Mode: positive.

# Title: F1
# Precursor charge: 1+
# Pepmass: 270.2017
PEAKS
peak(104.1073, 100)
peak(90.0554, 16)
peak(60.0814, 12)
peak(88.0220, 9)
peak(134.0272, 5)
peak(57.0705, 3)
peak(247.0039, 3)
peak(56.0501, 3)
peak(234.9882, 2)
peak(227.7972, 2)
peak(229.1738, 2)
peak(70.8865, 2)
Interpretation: Small ions: 104.1073 C5H14NO+, 60.0814 C3H10N+. Often a marker: 104.1073 (choline); isomers are possible. No formula scored well. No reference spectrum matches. RT 195 s.

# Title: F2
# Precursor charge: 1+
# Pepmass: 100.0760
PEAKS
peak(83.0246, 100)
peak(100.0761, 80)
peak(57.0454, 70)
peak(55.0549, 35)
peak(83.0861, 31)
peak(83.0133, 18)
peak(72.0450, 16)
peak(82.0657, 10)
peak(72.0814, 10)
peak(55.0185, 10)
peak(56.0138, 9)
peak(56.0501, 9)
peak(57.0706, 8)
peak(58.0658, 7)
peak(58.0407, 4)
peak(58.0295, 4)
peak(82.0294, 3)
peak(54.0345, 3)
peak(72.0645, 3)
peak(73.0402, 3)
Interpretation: Precursor loses H2O to 82.0657, C2H4 to 72.0450, CH3NO to 55.0549. Small ions: 82.0657 C5H8N+, 72.0814 C4H10N+, 72.0450 C3H6NO+, 58.0658 C3H8N+, 57.0706 C4H9+, 57.0454 C2H5N2+, 56.0501 C3H6N+, 56.0138 C2H2NO+, 55.0549 C4H7+, 55.0185 C3H3O+. No formula scored well. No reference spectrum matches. RT 199 s.

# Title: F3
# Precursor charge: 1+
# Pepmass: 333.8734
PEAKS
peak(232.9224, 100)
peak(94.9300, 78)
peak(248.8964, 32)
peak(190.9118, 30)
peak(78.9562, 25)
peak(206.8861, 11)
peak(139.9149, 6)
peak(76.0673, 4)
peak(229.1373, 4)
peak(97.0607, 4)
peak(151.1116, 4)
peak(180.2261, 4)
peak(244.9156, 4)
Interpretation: Likely inorganic or metal-containing ion. Confidence 0.80. RT 221 s.

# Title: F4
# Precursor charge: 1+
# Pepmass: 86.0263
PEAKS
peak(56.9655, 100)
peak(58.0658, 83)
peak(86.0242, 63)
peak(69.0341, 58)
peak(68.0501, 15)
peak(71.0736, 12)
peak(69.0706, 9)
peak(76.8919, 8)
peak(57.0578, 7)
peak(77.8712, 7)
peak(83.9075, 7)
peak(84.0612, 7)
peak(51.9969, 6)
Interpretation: No formula scored well. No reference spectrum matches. RT 224 s.

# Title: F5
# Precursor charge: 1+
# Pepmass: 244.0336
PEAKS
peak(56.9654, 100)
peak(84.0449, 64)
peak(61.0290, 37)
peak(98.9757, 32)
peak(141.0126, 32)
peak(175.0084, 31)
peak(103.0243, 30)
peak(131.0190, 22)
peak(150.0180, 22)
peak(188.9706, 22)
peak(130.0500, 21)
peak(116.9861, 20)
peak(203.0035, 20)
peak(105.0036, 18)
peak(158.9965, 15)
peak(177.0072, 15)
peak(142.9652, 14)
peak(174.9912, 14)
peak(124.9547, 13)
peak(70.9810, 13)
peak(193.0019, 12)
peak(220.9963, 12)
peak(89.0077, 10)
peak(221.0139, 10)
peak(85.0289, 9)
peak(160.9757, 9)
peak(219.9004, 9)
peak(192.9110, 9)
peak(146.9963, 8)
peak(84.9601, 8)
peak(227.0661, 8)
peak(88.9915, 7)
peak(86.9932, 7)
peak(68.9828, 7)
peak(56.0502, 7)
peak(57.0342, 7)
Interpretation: Small ions: 85.0289 C4H5O2+, 61.0290 C2H5O2+, 57.0342 C3H5O+. No formula scored well. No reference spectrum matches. RT 232 s.

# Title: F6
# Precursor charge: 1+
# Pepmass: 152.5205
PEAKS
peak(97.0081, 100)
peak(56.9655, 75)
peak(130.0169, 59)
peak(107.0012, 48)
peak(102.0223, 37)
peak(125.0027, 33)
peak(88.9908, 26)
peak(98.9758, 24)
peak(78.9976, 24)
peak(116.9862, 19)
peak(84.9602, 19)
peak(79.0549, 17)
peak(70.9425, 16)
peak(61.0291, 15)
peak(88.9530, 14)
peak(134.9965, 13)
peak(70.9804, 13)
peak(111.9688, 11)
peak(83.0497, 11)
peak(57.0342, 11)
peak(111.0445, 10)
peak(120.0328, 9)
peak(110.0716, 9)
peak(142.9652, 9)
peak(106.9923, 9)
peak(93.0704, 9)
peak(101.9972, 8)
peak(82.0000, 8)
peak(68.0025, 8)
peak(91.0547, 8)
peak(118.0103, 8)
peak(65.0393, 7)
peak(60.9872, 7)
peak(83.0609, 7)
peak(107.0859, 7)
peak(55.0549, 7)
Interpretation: No formula scored well. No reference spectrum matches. RT 253 s.

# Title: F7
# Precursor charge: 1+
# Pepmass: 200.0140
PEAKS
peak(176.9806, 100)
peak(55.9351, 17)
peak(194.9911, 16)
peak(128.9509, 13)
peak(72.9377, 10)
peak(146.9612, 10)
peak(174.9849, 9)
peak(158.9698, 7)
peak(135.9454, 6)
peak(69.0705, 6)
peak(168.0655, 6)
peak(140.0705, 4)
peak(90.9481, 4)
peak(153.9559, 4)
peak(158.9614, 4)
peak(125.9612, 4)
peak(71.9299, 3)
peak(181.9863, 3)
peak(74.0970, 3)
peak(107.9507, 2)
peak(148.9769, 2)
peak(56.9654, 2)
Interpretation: Likely inorganic or metal-containing ion. Confidence 0.65. RT 258 s.

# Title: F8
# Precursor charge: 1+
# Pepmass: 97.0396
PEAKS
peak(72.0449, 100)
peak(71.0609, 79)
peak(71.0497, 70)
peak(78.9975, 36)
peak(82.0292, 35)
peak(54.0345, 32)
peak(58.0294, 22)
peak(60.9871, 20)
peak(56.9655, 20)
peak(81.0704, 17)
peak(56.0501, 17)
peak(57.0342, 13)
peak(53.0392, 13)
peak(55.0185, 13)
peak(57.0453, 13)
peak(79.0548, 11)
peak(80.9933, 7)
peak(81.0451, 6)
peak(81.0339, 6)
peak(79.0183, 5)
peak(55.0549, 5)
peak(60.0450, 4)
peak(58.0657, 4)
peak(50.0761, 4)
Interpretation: Tentative composition C4H5N2O+. Much of the strong signal is not assigned to this ion. RT 321 s.

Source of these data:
Species: Arabidopsis thaliana
Acquired on: Q Exactive
Sample metadata: method: C18 reverse phase, positive ESI, Q Exactive; genotype: sulfotransferase 2a mutant; treatment: wounding; extract: methanol-water (1:1); time: 1 h after wounding; material: leaves; setting: far-red enriched light
Title: Athaliana WT mutant 0-6h positive mode
